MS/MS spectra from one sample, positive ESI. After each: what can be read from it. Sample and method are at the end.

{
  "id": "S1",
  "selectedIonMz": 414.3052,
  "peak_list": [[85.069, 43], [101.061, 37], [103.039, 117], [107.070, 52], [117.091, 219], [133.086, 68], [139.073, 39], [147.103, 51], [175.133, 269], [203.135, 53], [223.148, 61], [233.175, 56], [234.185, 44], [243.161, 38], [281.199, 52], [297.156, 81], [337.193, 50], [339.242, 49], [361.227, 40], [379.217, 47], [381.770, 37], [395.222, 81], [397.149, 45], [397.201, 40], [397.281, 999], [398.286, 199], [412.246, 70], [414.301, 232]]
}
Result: Small ions: 107.070 C4H11O3+, 103.039 C4H7O3+. Formula: undetermined. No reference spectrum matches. Retention 3.6 min.

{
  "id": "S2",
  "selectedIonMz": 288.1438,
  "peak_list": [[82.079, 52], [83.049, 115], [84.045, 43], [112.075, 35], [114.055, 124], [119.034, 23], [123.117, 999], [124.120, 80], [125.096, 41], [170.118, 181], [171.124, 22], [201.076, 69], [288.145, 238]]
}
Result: Ion formula probably C13H22NO6+. Confidence 0.53. Retention 3.5 min.
Assigned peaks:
288.145 = C13H22NO6+ precursor
201.076 = C9H13O5+ (C4H9NO lost)
170.118 = C9H16NO2+
125.096 = C8H13O+
123.117 = C9H15+
114.055 = C5H8NO2+
84.045 = C4H6NO+
83.049 = C5H7O+

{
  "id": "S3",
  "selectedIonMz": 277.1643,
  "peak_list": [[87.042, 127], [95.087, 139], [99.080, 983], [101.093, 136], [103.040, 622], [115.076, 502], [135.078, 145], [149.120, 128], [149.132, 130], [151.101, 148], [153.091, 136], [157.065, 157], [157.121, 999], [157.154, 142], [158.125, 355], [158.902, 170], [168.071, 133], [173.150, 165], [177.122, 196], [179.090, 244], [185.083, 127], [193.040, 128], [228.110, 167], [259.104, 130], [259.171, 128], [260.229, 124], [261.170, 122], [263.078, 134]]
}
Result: Ion formula probably C13H25O6+. Retention 3.6 min.

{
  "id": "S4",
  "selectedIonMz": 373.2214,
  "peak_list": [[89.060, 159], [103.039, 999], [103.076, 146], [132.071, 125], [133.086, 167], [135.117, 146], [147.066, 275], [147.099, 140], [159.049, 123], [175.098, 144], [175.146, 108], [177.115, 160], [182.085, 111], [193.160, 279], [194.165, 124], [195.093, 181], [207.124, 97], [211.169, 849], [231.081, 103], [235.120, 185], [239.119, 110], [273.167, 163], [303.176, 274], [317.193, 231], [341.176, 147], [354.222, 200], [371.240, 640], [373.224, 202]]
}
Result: Ion formula probably C19H33O7+. Confidence 0.60. Retention 3.3 min.
Assigned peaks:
373.224 = C19H33O7+ precursor
317.193 = C16H29O6+ (C3H4O lost)
211.169 = C13H23O2+
207.124 = C9H19O5+
193.160 = C13H21O+
147.066 = C6H11O4+
135.117 = C10H15+
133.086 = C6H13O3+
103.076 = C5H11O2+
103.039 = C4H7O3+
89.060 = C4H9O2+

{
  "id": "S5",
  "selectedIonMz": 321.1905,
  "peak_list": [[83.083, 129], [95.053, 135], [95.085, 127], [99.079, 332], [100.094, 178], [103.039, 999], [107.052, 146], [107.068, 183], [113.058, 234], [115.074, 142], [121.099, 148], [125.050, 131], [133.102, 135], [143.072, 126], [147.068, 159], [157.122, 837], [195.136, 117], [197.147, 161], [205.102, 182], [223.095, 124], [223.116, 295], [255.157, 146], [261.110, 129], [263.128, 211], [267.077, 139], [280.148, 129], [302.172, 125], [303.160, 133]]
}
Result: Ion formula probably C15H29O7+. Retention 3.7 min.

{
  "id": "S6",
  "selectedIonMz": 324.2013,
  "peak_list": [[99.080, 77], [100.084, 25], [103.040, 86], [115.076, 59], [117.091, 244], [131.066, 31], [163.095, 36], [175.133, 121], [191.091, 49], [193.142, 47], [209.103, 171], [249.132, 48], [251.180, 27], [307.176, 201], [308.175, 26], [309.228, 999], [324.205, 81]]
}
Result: Ion formula C14H30NO7+; adduct and structure open. This scan alone may not settle the call. Some main peaks are unassigned, so the spectrum may be mixed. Retention 3.4 min.

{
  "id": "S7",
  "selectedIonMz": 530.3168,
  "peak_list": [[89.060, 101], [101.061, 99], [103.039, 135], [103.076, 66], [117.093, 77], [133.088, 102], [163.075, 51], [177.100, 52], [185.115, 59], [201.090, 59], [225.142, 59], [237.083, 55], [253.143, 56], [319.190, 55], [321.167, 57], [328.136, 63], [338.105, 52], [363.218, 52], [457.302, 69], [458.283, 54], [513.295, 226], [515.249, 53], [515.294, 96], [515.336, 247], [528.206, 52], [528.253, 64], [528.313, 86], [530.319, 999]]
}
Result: Small ions: 103.076 C5H11O2+, 103.039 C4H7O3+, 101.061 C5H9O2+, 89.060 C4H9O2+. Formula: undetermined. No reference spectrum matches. Retention 3.6 min.

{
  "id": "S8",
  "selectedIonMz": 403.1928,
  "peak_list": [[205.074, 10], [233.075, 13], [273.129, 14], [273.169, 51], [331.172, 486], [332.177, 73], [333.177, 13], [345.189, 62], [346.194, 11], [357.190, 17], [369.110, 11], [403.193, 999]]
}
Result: Ion C17H32NaO9+, likely [M+Na]+ of C17H32O9; structure open. Confidence 0.81. Retention 3.7 min.
Possible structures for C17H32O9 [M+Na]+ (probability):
21% C=CCOCCOCCOCCOCCOCCOCCOCC(=O)O
13% C=COCCOCCOCCOCCOCCOCCOCCC(=O)O
4% C=CC(=O)OCCOCCOCCOCCOCCOCCOCCO
62% something else
Assigned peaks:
403.193 = C17H32NaO9+ precursor
331.172 = C14H28NaO7+ (C3H4O2 lost)

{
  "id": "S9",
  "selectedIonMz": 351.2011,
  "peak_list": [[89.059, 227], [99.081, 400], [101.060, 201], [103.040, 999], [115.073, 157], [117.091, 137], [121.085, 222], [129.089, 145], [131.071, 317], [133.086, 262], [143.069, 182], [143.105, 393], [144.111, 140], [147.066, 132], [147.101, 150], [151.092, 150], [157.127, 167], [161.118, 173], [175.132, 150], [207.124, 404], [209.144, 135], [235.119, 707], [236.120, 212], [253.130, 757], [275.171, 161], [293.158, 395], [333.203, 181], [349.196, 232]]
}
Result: Ion formula C16H31O8+; adduct and structure open. This ion alone may not settle the call. Confidence 0.90. Retention 3.5 min.
Assigned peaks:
293.158 = C13H25O7+ (C3H6O lost)
253.130 = C10H21O7+ (C6H10O lost)
235.119 = C10H19O6+
147.101 = C7H15O3+
147.066 = C6H11O4+
143.069 = C7H11O3+
133.086 = C6H13O3+
131.071 = C6H11O3+
121.085 = C5H13O3+
117.091 = C6H13O2+
101.060 = C5H9O2+
99.081 = C6H11O+
89.059 = C4H9O2+

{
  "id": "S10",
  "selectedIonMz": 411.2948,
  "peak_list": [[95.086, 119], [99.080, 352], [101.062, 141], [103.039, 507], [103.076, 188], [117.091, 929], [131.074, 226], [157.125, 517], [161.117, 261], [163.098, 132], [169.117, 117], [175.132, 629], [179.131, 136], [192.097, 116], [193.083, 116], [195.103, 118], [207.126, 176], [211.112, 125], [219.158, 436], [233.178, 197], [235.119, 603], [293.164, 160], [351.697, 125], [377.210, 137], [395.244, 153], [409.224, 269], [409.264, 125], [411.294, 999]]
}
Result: Ion formula probably C20H43O8+. This scan alone may not settle the call. Retention 3.9 min.

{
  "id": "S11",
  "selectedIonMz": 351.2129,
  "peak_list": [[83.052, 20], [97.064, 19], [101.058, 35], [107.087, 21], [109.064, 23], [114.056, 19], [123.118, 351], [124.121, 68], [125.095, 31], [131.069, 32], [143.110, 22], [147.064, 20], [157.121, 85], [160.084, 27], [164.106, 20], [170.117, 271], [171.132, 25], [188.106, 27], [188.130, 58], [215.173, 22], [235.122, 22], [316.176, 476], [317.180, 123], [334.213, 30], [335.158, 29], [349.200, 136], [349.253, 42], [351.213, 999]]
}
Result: Ion formula probably C18H32NaO5+. This ion alone may not settle the call. Retention 4.0 min.

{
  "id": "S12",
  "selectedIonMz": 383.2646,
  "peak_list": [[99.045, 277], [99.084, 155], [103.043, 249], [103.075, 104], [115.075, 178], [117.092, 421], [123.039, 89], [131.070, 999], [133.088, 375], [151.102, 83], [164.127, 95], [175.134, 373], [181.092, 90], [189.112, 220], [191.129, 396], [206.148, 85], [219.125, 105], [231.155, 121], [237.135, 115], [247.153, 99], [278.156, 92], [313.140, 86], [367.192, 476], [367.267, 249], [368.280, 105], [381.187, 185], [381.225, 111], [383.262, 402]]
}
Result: Small ions: 164.127 C7H18NO3+, 117.092 C6H13O2+. Formula: undetermined. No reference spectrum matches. Retention 3.4 min.

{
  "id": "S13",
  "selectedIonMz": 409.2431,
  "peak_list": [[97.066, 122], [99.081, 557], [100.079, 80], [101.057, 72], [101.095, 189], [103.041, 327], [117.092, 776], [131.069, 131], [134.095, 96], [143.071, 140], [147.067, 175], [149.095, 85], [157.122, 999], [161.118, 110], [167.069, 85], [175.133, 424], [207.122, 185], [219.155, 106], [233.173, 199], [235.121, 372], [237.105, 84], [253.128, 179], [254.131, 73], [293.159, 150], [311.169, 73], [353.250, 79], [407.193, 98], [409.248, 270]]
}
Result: Ion formula probably C19H37O9+. Confidence 0.65. Retention 3.9 min.
Assigned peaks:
311.169 = C13H27O8+ (C6H10O lost)
293.159 = C13H25O7+
253.128 = C10H21O7+
233.173 = C12H25O4+
207.122 = C9H19O5+
167.069 = C9H11O3+
161.118 = C8H17O3+
157.122 = C9H17O2+
149.095 = C10H13O+
143.071 = C7H11O3+
117.092 = C6H13O2+
101.095 = C6H13O+
99.081 = C6H11O+
97.066 = C6H9O+

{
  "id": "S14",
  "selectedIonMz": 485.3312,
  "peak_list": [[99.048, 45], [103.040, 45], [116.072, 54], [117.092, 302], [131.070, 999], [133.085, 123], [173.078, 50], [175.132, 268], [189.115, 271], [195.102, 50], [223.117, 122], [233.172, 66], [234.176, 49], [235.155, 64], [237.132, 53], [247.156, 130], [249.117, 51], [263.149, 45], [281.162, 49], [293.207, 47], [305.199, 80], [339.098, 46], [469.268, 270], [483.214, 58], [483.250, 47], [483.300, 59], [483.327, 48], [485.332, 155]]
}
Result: Small ions: 117.092 C6H13O2+, 116.072 C5H10NO2+. Formula: undetermined. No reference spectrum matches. Retention 3.8 min.

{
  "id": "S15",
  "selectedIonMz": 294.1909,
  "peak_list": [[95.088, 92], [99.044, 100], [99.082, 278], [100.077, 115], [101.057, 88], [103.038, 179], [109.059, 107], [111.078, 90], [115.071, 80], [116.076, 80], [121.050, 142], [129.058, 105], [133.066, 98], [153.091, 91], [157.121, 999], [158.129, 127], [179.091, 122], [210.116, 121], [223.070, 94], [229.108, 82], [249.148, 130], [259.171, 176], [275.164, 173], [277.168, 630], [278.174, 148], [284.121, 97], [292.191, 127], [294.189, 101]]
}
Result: Ion formula C13H28NO6+; adduct and structure open. This scan alone may not settle the call. Retention 3.6 min.

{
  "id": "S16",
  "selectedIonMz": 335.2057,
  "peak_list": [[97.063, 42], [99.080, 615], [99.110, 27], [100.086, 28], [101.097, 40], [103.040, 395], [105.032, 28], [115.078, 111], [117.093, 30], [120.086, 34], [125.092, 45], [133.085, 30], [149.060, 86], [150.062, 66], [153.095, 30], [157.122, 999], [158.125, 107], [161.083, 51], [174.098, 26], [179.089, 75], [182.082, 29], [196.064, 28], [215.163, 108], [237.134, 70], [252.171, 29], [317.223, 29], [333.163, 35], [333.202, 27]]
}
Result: Ion C16H31O7+, likely [M+H]+ of C16H30O7; structure open. Confidence 0.83. Retention 4.1 min.
Assigned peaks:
237.134 = C10H21O6+ (C6H10O lost)
215.163 = C12H23O3+
157.122 = C9H17O2+
149.060 = C9H9O2+
103.040 = C4H7O3+
99.080 = C6H11O+

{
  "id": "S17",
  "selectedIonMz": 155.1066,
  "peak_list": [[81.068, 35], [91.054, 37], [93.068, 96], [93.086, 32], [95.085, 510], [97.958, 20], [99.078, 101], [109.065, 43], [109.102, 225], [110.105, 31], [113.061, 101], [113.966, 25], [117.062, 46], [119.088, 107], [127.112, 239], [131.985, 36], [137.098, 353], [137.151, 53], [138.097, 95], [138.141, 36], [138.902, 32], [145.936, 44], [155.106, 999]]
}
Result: Ion C9H15O2+, likely [M+H]+ of C9H14O2; structure open. This scan alone may not settle the call. Confidence 0.86. Retention 3.7 min.
Possible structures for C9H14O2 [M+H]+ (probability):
13% 5-pent-1-enyloxolan-2-one, CCCC=CC1CCC(=O)O1
4% 5-(3-methylbut-1-enyl)oxolan-2-one, CC(C)C=CC1CCC(=O)O1
83% something else
Assigned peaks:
155.106 = C9H15O2+ precursor
127.112 = C8H15O+ (CO lost)
113.061 = C6H9O2+ (C3H6 lost)
109.102 = C8H13+ (CH2O2 lost)
109.065 = C7H9O+ (C2H6O lost)
95.085 = C7H11+ (C2H4O2 lost)
91.054 = C7H7+ (C2H8O2 lost)

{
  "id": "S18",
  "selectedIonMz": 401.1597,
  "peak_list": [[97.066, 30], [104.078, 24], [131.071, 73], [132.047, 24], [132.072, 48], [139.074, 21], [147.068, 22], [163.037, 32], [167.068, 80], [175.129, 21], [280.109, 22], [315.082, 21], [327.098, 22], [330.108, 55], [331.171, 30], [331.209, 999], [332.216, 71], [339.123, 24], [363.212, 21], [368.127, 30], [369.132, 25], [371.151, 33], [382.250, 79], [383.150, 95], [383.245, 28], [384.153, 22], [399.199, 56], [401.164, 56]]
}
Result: Ion formula probably C22H25O7+. Some main peaks are unassigned, so the spectrum may be mixed. Retention 3.8 min.

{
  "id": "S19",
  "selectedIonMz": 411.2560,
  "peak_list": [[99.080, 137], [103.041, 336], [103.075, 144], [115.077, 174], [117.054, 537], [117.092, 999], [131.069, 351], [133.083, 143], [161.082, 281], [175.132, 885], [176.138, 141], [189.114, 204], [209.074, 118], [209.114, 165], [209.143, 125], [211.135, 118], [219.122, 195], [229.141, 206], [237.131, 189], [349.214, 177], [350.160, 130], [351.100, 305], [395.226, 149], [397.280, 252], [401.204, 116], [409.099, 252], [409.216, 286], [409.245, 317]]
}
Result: Small ions: 117.092 C6H13O2+, 117.054 C5H9O3+. Formula: undetermined. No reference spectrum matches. Retention 3.7 min.

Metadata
MS platform: maXis
Run type: blank
Study: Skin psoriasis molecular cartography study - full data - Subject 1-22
Tags: Skin, Psoriasis
